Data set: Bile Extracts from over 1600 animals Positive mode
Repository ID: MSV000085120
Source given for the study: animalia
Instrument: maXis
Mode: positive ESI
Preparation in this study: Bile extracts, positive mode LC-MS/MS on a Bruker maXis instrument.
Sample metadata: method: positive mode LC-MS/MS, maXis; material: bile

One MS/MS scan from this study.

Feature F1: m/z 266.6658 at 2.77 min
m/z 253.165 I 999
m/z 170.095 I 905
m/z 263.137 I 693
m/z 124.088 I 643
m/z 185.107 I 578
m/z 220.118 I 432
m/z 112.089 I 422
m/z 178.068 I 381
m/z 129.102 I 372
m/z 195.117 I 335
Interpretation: No formula scored well. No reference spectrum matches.
